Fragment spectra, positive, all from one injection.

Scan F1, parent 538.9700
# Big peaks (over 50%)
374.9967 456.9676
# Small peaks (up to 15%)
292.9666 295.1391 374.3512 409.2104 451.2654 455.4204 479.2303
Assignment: Reads as inorganic or metal-containing ion. This scan alone may not settle the call. Observed at 2.7 min.

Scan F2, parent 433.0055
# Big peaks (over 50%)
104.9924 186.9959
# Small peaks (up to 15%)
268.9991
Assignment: Probably not a sample metabolite as such: salt cluster ion, C10H15O10Na6+. Observed at 2.6 min.

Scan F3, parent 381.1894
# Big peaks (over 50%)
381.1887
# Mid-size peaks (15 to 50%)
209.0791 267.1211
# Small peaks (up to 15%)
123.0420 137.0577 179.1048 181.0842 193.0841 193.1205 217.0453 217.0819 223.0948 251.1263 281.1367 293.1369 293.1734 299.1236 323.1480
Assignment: Ion C18H30NaO7+, likely [M+Na]+ of C18H30O7; structure open. Observed at 2.8 min.
Annotated peaks: 381.1887 C18H30NaO7+ (precursor); 293.1734 C15H26NaO4+; 293.1369 C14H22NaO5+; 281.1367 C13H22NaO5+; 267.1211 C12H20NaO5+; 251.1263 C12H20NaO4+; 223.0948 C10H16NaO4+; 209.0791 C9H14NaO4+; 193.1205 C10H18NaO2+; 193.0841 C9H14NaO3+; 181.0842 C8H14NaO3+; 179.1048 C9H16NaO2+; 137.0577 C6H10NaO2+; 123.0420 C5H8NaO2+

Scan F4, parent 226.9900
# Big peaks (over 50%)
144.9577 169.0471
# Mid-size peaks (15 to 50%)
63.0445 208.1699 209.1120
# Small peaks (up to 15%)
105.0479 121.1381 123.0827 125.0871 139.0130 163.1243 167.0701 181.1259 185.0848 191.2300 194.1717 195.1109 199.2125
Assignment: Reads as inorganic or metal-containing ion. This scan alone may not settle the call. Observed at 2.8 min.

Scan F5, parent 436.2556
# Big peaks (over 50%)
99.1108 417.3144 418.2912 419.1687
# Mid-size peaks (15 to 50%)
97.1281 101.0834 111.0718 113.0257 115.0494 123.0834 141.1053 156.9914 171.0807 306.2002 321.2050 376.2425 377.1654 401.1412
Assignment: Tentative composition C20H38NO9+. This scan alone may not settle the call. Much of the strong signal is not assigned to this ion. Observed at 3.4 min.

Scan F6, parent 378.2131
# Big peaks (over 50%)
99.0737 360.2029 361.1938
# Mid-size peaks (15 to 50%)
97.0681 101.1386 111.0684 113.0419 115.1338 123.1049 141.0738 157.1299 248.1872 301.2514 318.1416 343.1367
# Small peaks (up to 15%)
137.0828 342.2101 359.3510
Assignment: Tentative composition C17H32NO8+. This scan alone may not settle the call. Much of the strong signal is not assigned to this ion. Observed at 3.3 min.

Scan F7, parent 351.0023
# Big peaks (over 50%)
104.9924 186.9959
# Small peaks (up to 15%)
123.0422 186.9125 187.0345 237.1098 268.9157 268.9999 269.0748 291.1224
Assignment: Probably not a sample metabolite as such: salt cluster ion, C8H12O8Na5+. Observed at 2.6 min.

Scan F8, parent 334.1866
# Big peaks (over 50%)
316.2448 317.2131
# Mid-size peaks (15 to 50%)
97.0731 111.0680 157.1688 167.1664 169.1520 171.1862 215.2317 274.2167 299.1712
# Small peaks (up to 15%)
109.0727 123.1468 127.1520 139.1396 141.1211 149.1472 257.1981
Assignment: Composition C15H28NO7+; not identified further. This scan alone may not settle the call. Much of the strong signal is not assigned to this ion. Observed at 3.3 min.

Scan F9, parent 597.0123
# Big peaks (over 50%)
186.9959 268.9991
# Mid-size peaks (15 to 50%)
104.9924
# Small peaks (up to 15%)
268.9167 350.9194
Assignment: Probably not a sample metabolite as such: salt cluster ion, C14H21O14Na8+. Observed at 2.7 min.

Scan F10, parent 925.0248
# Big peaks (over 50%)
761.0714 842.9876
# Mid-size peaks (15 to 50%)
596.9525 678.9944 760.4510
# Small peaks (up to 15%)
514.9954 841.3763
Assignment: Probably not a sample metabolite as such: salt cluster ion, C22H33O22Na12+. This scan alone may not settle the call. Observed at 2.6 min.

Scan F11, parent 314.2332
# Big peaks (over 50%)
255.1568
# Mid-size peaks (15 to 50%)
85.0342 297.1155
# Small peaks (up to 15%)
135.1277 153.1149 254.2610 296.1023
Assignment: Tentative composition C17H32NO4+. This scan alone may not settle the call. Observed at 3.2 min.

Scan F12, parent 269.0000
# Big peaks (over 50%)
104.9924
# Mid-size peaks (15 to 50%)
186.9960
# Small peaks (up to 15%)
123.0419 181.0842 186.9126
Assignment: Tentative composition C10H7Cl2N4O+. This scan alone may not settle the call. Much of the strong signal is not assigned to this ion. Observed at 2.9 min.

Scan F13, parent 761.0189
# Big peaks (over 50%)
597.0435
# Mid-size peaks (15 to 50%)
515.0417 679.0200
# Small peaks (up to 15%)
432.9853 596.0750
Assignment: Probably not a sample metabolite as such: salt cluster ion, C18H27O18Na10+. This scan alone may not settle the call. Observed at 2.6 min.

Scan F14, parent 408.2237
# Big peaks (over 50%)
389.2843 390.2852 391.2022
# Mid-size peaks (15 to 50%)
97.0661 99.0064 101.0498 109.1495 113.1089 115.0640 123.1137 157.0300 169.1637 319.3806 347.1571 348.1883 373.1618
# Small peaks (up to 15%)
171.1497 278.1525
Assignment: Fragments with one fitting formula: 171.1497 C9H19N2O+. Observed at 3.1 min.

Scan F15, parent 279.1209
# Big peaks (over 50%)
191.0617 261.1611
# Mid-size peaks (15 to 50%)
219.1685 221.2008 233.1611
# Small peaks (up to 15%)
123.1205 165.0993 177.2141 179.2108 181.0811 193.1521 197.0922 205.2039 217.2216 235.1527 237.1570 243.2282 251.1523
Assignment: Tentative composition C13H20NaO5+. This scan alone may not settle the call. Much of the strong signal is not assigned to this ion. Observed at 2.8 min.

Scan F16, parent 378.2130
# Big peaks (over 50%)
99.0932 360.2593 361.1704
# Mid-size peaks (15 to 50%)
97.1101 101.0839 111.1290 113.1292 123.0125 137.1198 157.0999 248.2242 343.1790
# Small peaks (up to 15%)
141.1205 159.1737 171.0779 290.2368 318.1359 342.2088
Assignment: Tentative composition C17H32NO8+. This scan alone may not settle the call. Much of the strong signal is not assigned to this ion. Observed at 2.9 min.

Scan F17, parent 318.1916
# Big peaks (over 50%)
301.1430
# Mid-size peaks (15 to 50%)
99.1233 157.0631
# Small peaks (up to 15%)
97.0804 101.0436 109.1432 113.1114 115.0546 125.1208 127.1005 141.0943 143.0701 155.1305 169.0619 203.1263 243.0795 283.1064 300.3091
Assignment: Composition C15H28NO6+; not identified further. This scan alone may not settle the call. Much of the strong signal is not assigned to this ion. Observed at 3.0 min.

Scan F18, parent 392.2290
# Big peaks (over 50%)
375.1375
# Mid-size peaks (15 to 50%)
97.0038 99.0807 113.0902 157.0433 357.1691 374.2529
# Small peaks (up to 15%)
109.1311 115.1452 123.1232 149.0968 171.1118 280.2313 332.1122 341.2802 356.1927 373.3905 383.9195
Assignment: Fragments with one fitting formula: 149.0968 C10H13O+, 99.0807 C6H11O+. Observed at 3.0 min.

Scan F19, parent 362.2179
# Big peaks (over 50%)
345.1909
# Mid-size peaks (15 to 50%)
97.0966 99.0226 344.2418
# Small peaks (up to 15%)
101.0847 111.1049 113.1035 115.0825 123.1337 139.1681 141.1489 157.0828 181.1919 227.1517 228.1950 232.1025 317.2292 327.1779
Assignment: Ion C17H32NO7+, likely [M+NH4]+ of C17H28O7; structure open. This scan alone may not settle the call. Observed at 3.0 min.
Annotated peaks: 345.1909 C17H29O7+

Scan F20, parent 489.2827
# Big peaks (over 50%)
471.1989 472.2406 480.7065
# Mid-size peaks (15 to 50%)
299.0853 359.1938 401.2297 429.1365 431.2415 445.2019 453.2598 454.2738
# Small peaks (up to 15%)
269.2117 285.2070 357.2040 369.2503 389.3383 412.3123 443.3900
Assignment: Tentative composition C26H42NaO7+. This scan alone may not settle the call. Much of the strong signal is not assigned to this ion. Observed at 3.2 min.

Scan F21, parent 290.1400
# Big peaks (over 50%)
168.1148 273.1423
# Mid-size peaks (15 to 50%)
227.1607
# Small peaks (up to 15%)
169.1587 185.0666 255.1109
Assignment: Tentative composition C16H20NO4+. This scan alone may not settle the call. Much of the strong signal is not assigned to this ion. Observed at 2.4 min.

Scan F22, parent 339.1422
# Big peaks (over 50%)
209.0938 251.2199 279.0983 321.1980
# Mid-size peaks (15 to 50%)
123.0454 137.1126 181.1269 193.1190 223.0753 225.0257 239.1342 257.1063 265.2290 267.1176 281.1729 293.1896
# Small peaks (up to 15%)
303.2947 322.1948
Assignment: Tentative composition C15H24NaO7+. Another ion of the same compound would help confirm this. Much of the strong signal is not assigned to this ion. Observed at 2.9 min.

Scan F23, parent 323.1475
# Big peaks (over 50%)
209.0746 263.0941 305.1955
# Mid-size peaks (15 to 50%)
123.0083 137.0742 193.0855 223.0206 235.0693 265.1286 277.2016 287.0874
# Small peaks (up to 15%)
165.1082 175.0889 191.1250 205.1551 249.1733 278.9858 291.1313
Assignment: Tentative composition C15H24NaO6+. This scan alone may not settle the call. Much of the strong signal is not assigned to this ion. Observed at 2.9 min.

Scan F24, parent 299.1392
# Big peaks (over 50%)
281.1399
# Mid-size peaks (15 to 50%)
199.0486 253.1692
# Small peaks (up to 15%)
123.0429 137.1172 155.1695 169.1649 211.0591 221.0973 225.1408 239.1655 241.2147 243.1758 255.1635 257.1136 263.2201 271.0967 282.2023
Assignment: Tentative composition C17H19N2O3+. This scan alone may not settle the call. Much of the strong signal is not assigned to this ion. Observed at 3.4 min.

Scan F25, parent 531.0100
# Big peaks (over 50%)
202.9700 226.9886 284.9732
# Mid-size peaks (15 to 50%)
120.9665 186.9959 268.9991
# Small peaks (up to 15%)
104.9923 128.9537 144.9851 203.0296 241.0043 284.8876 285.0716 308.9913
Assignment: Reads as inorganic or metal-containing ion. This scan alone may not settle the call. Observed at 2.7 min.

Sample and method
Mass spectrometer: LTQ Velos ETD
Method: LC-MS/MS lipidomics positive mode
Run type: pooled QC
Project: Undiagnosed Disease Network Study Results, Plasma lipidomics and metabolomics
